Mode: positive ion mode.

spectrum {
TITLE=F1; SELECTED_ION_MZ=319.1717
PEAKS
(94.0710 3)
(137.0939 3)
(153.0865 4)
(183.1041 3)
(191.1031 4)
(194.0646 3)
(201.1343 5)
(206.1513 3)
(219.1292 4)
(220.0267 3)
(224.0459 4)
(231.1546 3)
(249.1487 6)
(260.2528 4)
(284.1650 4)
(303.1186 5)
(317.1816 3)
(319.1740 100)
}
Tentative composition C13H28NaO7+. Another ion of the same compound would help confirm this. Retention 2.1 min.

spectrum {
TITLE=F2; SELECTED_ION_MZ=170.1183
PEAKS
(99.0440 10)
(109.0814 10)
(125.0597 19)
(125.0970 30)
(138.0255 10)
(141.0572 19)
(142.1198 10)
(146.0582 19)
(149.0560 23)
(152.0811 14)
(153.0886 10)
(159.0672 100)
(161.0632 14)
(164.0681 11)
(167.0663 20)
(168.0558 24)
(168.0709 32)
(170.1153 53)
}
Neutral losses: CH3NO to 125.0970, C2H7N to 125.0597. Low-mass fragments fit 125.0597 C7H9O2+, 99.0440 C5H7O2+. Formula: undetermined. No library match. Retention 2.3 min.

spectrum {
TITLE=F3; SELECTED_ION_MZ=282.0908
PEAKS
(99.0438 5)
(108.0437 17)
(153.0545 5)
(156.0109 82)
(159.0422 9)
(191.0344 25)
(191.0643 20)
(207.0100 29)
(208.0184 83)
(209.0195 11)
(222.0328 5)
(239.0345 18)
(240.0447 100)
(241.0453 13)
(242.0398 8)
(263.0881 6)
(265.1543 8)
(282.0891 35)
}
Albendazole oxide, CCC[S+]([O-])c1ccc2nc(NC(=O)OC)[nH]c2c1; C12H15N3O3S, [M+H]+. No standard was run. Confidence 0.96. Retention 2.5 min.
Candidates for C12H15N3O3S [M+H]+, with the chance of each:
- Albendazole oxide, CCC[S+]([O-])c1ccc2nc(NC(=O)OC)[nH]c2c1, p=96%
- not listed, p=4%
Peak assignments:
- 99.0438 = C5H7O2+
- 108.0437 = C6H6NO+
- 153.0545 = C8H9O3+
- 156.0109 = C6H6NO2S+
- 191.0643 = C10H11N2S+
- 207.0100 = C10H7O3S+
- 208.0184 = C10H8O3S+•
- 222.0328 = C9H8N3O2S+
- 239.0345 = C9H9N3O3S+•
- 282.0891 = precursor

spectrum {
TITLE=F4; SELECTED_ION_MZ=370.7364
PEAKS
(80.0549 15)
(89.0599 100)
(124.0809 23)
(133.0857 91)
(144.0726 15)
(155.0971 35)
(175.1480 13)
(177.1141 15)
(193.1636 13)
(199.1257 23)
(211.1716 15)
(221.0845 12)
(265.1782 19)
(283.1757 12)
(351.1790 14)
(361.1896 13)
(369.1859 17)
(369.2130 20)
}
Low-mass fragments fit 89.0599 C4H9O2+. Formula: undetermined. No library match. Retention 3.0 min.

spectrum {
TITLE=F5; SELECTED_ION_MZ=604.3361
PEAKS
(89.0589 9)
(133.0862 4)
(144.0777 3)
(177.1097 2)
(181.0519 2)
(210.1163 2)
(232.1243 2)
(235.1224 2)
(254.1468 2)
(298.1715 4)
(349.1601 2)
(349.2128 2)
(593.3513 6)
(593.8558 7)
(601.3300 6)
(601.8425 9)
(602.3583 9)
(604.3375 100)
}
Low-mass fragments fit 89.0589 C4H9O2+. Formula: undetermined. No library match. Retention 3.4 min.

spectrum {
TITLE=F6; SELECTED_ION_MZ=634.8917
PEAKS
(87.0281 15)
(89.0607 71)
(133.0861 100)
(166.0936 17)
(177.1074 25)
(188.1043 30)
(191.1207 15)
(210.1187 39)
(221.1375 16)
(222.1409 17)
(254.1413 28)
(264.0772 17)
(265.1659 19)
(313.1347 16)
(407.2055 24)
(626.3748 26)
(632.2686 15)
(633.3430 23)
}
Formula: undetermined. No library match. Retention 3.5 min.

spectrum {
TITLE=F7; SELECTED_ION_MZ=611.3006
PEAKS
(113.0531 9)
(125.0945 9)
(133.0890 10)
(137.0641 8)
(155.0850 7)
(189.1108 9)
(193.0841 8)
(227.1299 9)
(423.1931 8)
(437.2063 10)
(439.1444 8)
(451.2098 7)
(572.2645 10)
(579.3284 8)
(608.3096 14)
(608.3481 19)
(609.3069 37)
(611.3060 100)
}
Low-mass fragments fit 155.0850 C12H11+. Formula: undetermined. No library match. Retention 4.5 min.

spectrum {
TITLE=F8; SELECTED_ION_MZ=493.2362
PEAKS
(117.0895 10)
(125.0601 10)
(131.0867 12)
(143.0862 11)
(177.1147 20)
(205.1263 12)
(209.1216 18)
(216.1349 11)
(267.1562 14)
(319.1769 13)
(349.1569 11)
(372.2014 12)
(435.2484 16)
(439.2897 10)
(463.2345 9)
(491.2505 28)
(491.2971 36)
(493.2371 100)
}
Low-mass fragments fit 125.0601 C7H9O2+. Formula: undetermined. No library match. Retention 4.6 min.

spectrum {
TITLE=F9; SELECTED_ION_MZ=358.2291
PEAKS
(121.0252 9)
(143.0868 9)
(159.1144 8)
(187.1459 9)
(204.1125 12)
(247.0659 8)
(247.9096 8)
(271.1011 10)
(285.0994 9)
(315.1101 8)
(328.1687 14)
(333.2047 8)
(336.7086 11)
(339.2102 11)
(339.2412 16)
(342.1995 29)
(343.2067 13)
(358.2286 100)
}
Tentative composition C24H28N3+. This scan alone may not settle the call. Retention 5.0 min.

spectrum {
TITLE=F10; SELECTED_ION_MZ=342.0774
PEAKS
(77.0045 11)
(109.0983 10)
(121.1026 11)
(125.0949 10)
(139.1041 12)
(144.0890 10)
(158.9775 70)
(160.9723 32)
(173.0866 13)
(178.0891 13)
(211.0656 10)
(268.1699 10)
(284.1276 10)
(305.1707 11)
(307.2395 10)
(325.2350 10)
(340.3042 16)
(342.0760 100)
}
Tentative composition C15H18Cl2N3O2+. Retention 5.2 min.

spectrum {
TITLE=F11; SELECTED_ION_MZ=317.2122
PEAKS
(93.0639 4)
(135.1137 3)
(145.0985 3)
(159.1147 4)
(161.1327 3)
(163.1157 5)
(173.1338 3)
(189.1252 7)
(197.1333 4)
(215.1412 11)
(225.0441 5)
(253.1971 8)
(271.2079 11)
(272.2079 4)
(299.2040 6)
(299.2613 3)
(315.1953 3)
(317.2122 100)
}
Tentative composition C20H29O3+. Retention 5.3 min.

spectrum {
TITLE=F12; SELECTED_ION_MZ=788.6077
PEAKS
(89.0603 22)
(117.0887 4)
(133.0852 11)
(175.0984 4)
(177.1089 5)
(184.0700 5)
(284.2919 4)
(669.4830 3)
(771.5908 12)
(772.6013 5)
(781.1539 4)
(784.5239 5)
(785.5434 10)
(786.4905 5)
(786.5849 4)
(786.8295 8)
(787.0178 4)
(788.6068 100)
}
Likely formula C40H82O13 ([M+NH4]+, ion C40H86NO13+). Retention 7.6 min.

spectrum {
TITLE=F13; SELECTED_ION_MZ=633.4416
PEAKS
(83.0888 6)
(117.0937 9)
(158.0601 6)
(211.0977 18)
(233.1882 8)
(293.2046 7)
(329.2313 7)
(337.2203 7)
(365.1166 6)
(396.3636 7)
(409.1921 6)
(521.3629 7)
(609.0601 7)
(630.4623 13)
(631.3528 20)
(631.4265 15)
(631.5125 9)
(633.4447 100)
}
Formula: undetermined. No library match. Retention 8.6 min.

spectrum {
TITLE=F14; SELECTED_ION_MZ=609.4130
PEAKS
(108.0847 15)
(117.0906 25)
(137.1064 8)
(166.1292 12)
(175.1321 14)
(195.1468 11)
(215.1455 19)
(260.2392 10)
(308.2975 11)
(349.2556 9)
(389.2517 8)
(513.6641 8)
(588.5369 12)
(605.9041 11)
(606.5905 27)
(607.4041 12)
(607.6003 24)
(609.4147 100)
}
Low-mass fragments fit 137.1064 C8H13N2+, 117.0906 C6H13O2+. Formula: undetermined. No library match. Retention 8.9 min.

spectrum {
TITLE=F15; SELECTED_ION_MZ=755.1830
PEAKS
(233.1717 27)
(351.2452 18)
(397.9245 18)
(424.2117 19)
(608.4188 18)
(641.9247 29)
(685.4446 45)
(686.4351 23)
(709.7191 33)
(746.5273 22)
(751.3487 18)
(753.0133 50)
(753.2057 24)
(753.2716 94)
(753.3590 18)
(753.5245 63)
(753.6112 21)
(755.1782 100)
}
Formula: undetermined. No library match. Retention 10.1 min.
